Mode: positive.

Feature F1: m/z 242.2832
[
56.8997;2,
57.0681;31,
71.0852;69 [C5H11+],
85.1002;24 [C6H13+],
88.0725;14,
142.0902;16,
142.1222;2,
178.9711;8,
190.9432;4,
190.9782;9,
191.9414;6,
198.9440;4,
200.1211;1,
242.2825;100 [C16H36N+ (precursor)]
]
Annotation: The ion is C16H36N+. Likely class: Organonitrogen compounds. This scan alone may not settle the call. Estimated probability 0.98. It comes off at 15.9 min.

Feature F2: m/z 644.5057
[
57.0698;84 [C4H9+],
90.0655;9,
99.1149;11,
152.1057;6 [C9H14NO+],
175.0922;5,
177.1103;8,
217.1567;6 [C15H21O+],
249.1820;5,
255.9547;4,
277.2127;7,
311.1957;8,
331.1830;5,
333.1665;7 [C19H25O5+],
341.8237;11,
358.1458;6,
395.1769;6,
447.1236;5,
477.2038;10,
483.3653;100 [C28H51O6+],
484.3797;6,
497.3767;19,
544.8820;5,
554.8322;11,
583.2806;6,
584.3662;5,
597.0024;6,
619.8861;8,
629.6868;5
]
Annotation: Ion formula probably C36H70NO8+. Estimated probability 0.83. It comes off at 15.4 min.

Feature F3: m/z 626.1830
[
58.0639;12,
71.0862;7 [C5H11+],
89.0598;6 [C4H9O2+],
93.0658;7,
163.0157;8,
163.0380;56 [C9H7O3+],
165.0997;13,
173.0789;7,
207.0630;96 [C11H11O4+],
237.0752;100 [C12H13O5+],
269.1468;8,
283.1645;10,
303.0591;6,
355.0777;8 [C19H15O7+],
369.3811;9,
399.1069;50 [C21H19O8+],
414.2264;6,
429.1162;63 [C22H21O9+],
433.3961;9,
467.0380;7,
512.9406;7,
547.1233;12 [C29H23O11+ loss of C2H9NO2],
548.8758;15,
574.9172;14,
577.1344;13 [C30H25O12+ loss of CH7NO],
580.1613;6,
591.1461;22 [C31H27O12+ loss of H2O + NH3],
592.1425;6 [C30H26NO12+ loss of CH6O]
]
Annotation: Ion C31H32NO13+, likely [M+NH4]+ of C31H28O13; structure open. Estimated probability 0.88. It comes off at 15.5 min.
Ranked candidates for C31H28O13 [M+NH4]+: 0.15 COC(=O)c1ccc(C(=O)OCCOC(=O)c2ccc(C(=O)OCCOC(=O)c3ccc(C(=O)OCCO)cc3)cc2)cc1 (in silico); 0.85 other

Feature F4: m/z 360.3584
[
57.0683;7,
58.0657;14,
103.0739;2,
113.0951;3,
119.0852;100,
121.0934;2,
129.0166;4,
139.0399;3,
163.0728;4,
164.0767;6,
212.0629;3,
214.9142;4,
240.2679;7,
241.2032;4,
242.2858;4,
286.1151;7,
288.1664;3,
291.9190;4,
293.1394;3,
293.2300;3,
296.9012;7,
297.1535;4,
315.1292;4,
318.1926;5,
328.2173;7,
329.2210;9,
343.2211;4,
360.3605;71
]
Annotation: No formula scored well. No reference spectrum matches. It comes off at 15.9 min.

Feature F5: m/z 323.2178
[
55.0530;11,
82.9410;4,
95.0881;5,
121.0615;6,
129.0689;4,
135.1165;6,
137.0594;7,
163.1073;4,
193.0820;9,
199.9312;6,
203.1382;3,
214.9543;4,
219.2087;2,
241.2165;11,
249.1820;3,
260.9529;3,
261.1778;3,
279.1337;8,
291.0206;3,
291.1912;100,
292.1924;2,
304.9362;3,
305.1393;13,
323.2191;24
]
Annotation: Neutral losses: CH4O to 291.1912. No formula scored well. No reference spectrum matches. It comes off at 15.4 min.

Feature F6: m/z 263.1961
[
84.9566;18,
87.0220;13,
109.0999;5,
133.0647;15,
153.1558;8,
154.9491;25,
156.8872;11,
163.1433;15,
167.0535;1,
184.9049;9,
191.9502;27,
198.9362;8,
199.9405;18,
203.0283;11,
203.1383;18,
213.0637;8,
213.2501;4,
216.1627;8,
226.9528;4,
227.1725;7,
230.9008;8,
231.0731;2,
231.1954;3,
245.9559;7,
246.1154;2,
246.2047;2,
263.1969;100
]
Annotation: Ion formula probably C15H28NaO2+. This ion alone may not settle the call. It comes off at 15.4 min.

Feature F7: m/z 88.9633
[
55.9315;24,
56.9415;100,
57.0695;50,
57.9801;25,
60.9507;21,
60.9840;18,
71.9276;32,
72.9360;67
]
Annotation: Likely inorganic or metal-containing ion. Estimated probability 0.80. It comes off at 15.5 min.

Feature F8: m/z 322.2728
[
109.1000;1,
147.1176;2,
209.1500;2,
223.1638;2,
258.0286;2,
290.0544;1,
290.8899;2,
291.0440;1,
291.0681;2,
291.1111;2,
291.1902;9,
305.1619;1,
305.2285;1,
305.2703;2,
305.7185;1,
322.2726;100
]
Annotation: The ion is C20H36NO2+. It comes off at 15.9 min.

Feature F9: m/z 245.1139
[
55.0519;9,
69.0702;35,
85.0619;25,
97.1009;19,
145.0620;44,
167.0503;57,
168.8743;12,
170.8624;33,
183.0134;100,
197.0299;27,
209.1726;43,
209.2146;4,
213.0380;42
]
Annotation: No formula scored well. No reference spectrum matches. It comes off at 15.9 min.

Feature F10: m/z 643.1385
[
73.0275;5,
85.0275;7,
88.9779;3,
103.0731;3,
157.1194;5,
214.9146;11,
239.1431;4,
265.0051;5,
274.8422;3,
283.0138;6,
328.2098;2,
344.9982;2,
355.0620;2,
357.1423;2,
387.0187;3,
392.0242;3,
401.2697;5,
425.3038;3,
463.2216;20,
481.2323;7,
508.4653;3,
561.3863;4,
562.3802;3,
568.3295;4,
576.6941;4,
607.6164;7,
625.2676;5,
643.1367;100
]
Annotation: No formula scored well. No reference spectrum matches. It comes off at 15.9 min.

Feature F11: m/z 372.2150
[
60.0807;100 [C3H10N+],
71.0844;12 [C5H11+],
85.0667;2,
85.0985;3,
97.0466;3,
101.0572;2,
108.0109;3,
110.0311;4,
112.0466;9,
129.0536;6 [C6H9O3+],
130.0556;3,
136.1175;3,
149.0190;2,
224.0478;4,
292.9206;3,
293.1710;4,
307.1074;4,
323.2216;3,
336.2250;7,
337.3016;3
]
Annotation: Ion formula probably C22H30NO4+. Estimated probability 0.57. It comes off at 15.7 min.

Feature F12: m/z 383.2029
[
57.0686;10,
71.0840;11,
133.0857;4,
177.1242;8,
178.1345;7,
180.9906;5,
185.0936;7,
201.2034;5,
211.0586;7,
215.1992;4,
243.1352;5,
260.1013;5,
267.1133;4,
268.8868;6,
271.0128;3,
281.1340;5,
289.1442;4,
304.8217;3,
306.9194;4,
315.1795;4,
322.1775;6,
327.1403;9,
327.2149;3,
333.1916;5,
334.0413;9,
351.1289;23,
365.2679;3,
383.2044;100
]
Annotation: Ion formula probably C18H32NaO7+. It comes off at 15.9 min.

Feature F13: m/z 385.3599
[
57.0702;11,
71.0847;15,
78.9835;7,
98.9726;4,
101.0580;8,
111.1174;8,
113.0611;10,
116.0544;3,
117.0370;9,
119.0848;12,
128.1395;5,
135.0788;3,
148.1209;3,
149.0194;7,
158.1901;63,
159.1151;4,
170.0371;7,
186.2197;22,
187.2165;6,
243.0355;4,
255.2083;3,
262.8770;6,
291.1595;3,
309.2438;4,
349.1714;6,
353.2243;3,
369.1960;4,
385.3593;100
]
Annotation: No formula scored well. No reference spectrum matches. It comes off at 15.8 min.

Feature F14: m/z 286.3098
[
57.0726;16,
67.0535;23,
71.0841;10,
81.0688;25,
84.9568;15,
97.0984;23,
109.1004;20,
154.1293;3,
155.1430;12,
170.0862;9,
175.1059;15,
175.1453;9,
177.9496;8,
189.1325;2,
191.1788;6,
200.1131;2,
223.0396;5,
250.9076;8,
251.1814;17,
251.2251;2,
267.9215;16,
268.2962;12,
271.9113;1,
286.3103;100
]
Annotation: The ion is C18H40NO+. It comes off at 15.9 min.

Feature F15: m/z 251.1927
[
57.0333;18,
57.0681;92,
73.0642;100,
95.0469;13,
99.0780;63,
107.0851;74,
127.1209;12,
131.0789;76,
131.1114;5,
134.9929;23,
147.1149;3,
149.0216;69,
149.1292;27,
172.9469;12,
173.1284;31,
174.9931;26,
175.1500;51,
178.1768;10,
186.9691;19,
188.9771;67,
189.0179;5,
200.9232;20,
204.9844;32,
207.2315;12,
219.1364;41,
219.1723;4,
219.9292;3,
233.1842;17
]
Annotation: No formula scored well. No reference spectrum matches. It comes off at 15.6 min.

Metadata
Species: Mus musculus
Mass spectrometer: 6545 Q-TOF LC/MS
Material: bronchoalveolar lavage fluid
Health: healthy
Latitude and longitude as deposited: 40.00 N, 83.02 W
Extract: chloroform-methanol-water (1:3:1)
Treatment: untreated
Study: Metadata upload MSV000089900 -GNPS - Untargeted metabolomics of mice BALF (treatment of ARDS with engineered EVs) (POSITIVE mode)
